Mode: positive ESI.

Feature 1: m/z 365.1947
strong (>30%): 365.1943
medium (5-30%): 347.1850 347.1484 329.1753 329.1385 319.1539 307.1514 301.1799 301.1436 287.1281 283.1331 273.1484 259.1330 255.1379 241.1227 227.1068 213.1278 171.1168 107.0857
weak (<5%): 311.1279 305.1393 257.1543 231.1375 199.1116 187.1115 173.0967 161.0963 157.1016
Mass differences fit H2O to 347.1850, C2H6O to 319.1539. Ion formula probably C20H29O6+. A better scan would help confirm this. (p = 0.58). RT 5.7 min.

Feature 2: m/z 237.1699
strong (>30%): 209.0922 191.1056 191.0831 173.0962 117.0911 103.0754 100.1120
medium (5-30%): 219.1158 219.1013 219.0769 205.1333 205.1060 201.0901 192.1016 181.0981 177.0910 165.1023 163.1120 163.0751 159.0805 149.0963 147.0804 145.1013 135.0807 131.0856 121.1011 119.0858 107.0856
By mass alone: 117.0911 C6H13O2+, 103.0754 C5H11O2+, 100.1120 C6H14N+. No formula scored well. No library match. RT 3.9 min.

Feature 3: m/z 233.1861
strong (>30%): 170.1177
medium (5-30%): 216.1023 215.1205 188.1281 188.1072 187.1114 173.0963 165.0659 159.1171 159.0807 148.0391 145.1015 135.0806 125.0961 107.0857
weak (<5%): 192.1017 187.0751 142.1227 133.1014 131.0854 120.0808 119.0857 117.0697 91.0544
Mass differences fit C2H7N to 188.1281. Ion formula probably C11H25N2O3+. The call may need more than this one scan. (p = 0.73). RT 4.1 min.

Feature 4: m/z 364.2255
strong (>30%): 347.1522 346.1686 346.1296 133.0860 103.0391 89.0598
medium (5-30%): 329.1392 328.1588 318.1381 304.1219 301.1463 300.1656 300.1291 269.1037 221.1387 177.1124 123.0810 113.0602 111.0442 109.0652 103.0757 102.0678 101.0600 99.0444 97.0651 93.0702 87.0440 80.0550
By mass alone: 133.0860 C6H13O3+, 103.0391 C4H7O3+, 89.0598 C4H9O2+. No formula scored well. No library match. RT 5.0 min.

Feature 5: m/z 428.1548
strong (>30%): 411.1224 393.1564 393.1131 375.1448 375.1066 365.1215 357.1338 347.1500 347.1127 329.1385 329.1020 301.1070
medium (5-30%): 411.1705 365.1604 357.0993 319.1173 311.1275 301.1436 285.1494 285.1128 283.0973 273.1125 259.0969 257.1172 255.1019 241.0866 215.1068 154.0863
Likely formula C19H22O10 ([M+NH4]+, ion C19H26NO10+). (p = 0.88). RT 3.8 min.

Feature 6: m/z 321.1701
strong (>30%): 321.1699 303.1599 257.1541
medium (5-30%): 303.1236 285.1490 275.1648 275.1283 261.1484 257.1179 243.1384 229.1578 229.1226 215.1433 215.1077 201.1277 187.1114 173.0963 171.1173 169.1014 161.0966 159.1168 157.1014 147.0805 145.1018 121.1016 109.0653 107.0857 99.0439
Mass differences fit H2O to 303.1599, 2 H2O to 285.1490, CH2O2 to 275.1648, CH2O2 + H2O to 257.1541. Likely formula C18H24O5 ([M+H]+, ion C18H25O5+). (p = 0.88). RT 5.9 min.

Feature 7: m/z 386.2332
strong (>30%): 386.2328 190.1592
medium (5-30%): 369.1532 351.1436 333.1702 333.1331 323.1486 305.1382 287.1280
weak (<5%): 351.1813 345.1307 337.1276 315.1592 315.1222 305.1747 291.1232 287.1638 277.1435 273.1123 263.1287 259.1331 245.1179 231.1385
Ranked ion formulas (unconfirmed): C23H32NO4+ 0.32. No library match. RT 5.8 min.

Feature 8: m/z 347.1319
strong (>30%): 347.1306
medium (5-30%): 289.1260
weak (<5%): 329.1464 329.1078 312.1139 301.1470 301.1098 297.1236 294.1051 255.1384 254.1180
Likely metal adduct ion. (p = 0.51). RT 3.9 min.

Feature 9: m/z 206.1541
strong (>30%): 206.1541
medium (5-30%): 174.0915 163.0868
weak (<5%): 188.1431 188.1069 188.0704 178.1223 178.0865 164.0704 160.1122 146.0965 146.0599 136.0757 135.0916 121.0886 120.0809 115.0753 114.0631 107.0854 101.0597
Mass differences fit C2H4 to 178.1223. Ion formula probably C13H20NO+. The call may need more than this one scan. RT 3.7 min.

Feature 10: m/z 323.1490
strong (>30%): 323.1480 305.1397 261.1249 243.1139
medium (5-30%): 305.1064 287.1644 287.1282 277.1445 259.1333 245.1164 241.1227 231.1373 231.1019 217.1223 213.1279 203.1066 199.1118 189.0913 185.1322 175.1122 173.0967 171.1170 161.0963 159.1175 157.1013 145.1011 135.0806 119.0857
Mass differences fit 2 H2O to 287.1282, CH2O2 to 277.1445, CH2O2 + H2O to 259.1333, C6H10O5 to 161.0963. Likely formula C17H22O6 ([M+H]+, ion C17H23O6+). (p = 0.91). RT 5.1 min.

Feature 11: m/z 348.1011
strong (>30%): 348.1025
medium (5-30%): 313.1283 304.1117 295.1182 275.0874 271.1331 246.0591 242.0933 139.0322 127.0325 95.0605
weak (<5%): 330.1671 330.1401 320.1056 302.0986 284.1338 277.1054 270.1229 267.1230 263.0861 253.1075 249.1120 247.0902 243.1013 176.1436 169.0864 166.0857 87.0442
Mass differences fit CO2 to 304.1117. Likely formula C16H17N3O4S ([M+H]+, ion C16H18N3O4S+). (p = 0.83). RT 4.7 min.

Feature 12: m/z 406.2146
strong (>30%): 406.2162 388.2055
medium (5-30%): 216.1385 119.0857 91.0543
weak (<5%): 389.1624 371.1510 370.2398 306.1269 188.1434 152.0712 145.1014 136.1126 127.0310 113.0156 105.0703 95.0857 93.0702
The ion is C23H33ClNO3+. RT 5.6 min.

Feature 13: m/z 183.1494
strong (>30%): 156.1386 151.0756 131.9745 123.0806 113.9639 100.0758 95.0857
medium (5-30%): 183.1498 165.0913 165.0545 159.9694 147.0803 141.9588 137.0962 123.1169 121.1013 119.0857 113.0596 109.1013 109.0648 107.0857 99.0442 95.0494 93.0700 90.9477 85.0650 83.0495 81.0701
Mass differences fit HCN to 156.1386. Likely formula C10H18N2O ([M+H]+, ion C10H19N2O+). (p = 0.78). RT 5.9 min.

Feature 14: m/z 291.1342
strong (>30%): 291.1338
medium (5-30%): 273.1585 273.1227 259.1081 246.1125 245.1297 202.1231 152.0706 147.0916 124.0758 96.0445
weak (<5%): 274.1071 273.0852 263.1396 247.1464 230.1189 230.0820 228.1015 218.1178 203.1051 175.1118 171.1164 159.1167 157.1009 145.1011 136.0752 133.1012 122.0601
Mass differences fit H2O to 273.1227, CH4O to 259.1081, CH3NO to 246.1125, CH2O2 to 245.1297. The ion is C15H19N2O4+. (p = 0.99). RT 3.9 min.

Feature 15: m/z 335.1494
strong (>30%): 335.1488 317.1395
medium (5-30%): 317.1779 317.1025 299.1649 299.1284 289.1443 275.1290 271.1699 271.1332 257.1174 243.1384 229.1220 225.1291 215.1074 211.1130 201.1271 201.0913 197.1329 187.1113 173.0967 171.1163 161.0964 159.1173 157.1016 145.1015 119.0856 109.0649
Mass differences fit H2O to 317.1395, 2 H2O to 299.1284, CH2O2 to 289.1443, CH2O2 + H2O to 271.1332. Likely formula C18H22O6 ([M+H]+, ion C18H23O6+). (p = 0.75). RT 5.2 min.

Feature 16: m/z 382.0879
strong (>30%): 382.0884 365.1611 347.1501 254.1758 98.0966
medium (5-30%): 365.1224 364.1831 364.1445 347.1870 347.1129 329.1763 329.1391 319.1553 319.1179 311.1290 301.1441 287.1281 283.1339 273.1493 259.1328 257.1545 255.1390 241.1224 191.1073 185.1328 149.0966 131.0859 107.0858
By mass alone: 149.0966 C10H13O+, 131.0859 C10H11+, 98.0966 C6H12N+. No formula scored well. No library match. RT 5.5 min.

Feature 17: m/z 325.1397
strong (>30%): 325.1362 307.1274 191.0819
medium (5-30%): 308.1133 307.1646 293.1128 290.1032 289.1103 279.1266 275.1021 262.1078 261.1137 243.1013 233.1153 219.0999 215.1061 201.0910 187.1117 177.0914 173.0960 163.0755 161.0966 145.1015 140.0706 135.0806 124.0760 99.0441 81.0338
Mass differences fit NH3 to 308.1133, H2O + NH3 to 290.1032. By mass alone: 140.0706 C7H10NO2+, 99.0441 C5H7O2+, 81.0338 C5H5O+. No formula scored well. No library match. RT 3.8 min.

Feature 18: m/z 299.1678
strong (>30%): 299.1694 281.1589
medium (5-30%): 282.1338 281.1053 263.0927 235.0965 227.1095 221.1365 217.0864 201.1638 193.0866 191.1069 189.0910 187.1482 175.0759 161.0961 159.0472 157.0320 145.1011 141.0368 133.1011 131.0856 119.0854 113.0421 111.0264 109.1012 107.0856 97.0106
By mass alone: 119.0854 C9H11+, 109.1012 C8H13+, 107.0856 C8H11+. No formula scored well. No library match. RT 3.7 min.

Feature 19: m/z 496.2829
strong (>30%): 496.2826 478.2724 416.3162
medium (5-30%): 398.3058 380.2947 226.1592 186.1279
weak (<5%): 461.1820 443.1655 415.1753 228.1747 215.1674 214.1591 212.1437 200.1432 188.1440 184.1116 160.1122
Mass differences fit H2O to 478.2724, HPO3 to 416.3162, H3PO4 to 398.3058. By mass alone: 160.1122 C11H14N+. Ranked ion formulas (unconfirmed): C26H43NO6P+ 0.88. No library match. RT 5.6 min.

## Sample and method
Source given for the study: environmental samples
Instrument: Q Exactive
Sample: material: seawater dissolved organic matter extract; extract: PPL solid-phase extraction, methanol eluate; time: initial; setting: dark incubation experiment
Project: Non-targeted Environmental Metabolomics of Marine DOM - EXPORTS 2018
